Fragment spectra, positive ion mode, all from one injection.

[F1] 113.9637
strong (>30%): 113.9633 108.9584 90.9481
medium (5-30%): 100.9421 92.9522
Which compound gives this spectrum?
Likely inorganic or metal-containing ion. (p = 0.80). Eluted at 11.4 min.

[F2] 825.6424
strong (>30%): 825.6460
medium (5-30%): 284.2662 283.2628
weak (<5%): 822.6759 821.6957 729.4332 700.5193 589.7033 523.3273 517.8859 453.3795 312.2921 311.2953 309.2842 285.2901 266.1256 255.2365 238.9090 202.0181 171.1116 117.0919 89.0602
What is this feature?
By mass alone: 117.0919 C6H13O2+, 89.0602 C4H9O2+. Eluted at 11.7 min.

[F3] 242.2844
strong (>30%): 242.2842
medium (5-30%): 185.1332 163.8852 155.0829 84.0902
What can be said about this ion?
Ion formula C16H36N+; adduct and structure open. Eluted at 11.8 min.

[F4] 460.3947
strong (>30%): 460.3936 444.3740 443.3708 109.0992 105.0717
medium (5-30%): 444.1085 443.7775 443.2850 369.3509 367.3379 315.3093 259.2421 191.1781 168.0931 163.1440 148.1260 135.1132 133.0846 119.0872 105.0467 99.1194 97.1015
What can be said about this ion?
By mass alone: 163.1440 C7H19N2O2+, 135.1132 C5H15N2O2+, 97.1015 C7H13+. Eluted at 11.8 min.

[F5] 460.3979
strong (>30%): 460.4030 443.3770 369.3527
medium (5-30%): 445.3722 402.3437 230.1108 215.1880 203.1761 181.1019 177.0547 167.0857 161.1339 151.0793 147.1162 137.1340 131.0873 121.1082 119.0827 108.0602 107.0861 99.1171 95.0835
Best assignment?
By mass alone: 107.0861 C8H11+, 99.1171 C7H15+. Eluted at 11.8 min.

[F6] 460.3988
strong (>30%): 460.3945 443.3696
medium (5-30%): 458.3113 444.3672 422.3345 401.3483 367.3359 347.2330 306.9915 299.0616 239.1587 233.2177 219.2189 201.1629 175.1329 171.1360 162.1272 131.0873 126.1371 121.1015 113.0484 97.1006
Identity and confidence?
By mass alone: 121.1015 C9H13+, 97.1006 C7H13+. Eluted at 11.9 min.

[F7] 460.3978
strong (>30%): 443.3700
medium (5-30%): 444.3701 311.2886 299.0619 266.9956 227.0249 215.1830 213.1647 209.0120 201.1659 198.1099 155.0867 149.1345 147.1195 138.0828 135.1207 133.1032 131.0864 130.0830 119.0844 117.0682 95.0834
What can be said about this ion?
By mass alone: 131.0864 C10H11+. Eluted at 11.9 min.

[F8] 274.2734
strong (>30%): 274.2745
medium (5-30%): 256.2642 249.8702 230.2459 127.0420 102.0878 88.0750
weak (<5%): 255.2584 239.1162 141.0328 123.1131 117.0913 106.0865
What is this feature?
Tentatively Lauryldiethanolamine, CCCCCCCCCCCCN(CCO)CCO or a related isomer (C16H35NO2, [M+H]+). Eluted at 11.9 min.

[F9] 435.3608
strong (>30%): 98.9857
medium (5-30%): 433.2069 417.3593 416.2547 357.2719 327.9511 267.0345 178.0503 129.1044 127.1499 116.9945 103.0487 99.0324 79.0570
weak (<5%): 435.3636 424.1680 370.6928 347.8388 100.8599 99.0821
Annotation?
Ion formula C24H52O4P+; adduct and structure open. A better scan would help confirm this. Much of the strong signal is not assigned to this ion. Eluted at 11.9 min.

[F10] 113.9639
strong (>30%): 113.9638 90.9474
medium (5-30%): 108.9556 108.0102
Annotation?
Likely inorganic or metal-containing ion. A better scan would help confirm this. (p = 0.77). Eluted at 12.4 min.

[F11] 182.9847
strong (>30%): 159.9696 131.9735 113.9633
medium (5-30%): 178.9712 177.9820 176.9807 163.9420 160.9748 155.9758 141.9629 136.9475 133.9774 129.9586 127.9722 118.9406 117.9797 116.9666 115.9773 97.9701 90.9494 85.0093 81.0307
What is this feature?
Likely inorganic or metal-containing ion. (p = 0.80). Eluted at 12.7 min.

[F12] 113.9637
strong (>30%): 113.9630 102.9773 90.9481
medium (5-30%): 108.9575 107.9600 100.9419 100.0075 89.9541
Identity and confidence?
Reads as iron adduct ion (FeC2H4NO+). (p = 0.96). Eluted at 12.7 min.

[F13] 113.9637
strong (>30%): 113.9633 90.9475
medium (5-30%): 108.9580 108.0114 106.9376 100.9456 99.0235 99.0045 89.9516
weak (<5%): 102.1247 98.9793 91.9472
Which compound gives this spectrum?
Likely inorganic or metal-containing ion. (p = 0.80). Eluted at 12.7 min.

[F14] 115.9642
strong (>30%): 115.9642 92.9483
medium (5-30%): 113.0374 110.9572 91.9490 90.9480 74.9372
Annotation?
Likely inorganic or metal-containing ion. (p = 0.80). Eluted at 12.7 min.

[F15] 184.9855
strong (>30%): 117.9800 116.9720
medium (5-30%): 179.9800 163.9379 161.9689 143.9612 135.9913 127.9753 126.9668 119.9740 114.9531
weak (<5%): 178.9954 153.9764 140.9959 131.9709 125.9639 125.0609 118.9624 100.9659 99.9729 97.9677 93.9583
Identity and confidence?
Likely inorganic or metal-containing ion. (p = 0.80). Eluted at 12.7 min.

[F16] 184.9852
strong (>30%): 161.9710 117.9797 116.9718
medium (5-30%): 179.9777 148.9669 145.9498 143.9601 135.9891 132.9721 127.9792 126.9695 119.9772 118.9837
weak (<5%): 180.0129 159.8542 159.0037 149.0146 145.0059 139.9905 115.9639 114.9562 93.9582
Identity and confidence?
Likely inorganic or metal-containing ion. (p = 0.80). Eluted at 12.7 min.

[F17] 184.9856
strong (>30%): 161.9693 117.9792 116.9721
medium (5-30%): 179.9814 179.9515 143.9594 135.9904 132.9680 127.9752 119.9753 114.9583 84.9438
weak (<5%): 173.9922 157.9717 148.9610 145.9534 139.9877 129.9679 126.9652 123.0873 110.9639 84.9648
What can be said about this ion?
Likely inorganic or metal-containing ion. (p = 0.80). Eluted at 12.7 min.

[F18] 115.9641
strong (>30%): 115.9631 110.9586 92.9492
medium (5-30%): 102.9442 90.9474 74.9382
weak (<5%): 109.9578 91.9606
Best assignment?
Likely inorganic or metal-containing ion. (p = 0.80). Eluted at 12.8 min.

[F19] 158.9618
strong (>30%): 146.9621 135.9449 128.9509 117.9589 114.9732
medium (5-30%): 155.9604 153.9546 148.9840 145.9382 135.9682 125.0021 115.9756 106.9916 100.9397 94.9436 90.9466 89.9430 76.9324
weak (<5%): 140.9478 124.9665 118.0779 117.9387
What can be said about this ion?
Likely inorganic or metal-containing ion. (p = 0.80). Eluted at 12.8 min.

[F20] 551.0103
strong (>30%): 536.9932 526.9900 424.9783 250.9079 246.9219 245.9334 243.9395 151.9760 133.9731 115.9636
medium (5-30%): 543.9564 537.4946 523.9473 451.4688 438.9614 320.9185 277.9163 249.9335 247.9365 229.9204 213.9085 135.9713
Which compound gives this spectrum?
Likely inorganic or metal-containing ion. (p = 0.65). Eluted at 12.8 min.

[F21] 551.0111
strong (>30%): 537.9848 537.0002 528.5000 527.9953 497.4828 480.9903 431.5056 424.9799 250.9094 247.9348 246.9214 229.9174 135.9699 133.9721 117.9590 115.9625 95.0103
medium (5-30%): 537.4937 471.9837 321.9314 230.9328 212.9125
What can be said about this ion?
Likely inorganic or metal-containing ion. (p = 0.65). Eluted at 12.8 min.

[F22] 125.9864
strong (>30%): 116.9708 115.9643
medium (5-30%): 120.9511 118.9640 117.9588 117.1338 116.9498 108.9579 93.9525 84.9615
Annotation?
Likely inorganic or metal-containing ion. (p = 0.80). Eluted at 12.8 min.

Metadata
Organism: Homo sapiens
Instrument: maXis
Preparation in this study: Fecal swab heads extracted with 90% ethanol-water, sonicated, dried and resuspended; reverse-phase C18 UHPLC on Bruker Impact HD qTOF, positive ESI, data-dependent MS/MS.
Run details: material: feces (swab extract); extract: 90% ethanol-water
Title: AMG Veg 500 09222016
Keywords: fecal, American Gut, plant eaters
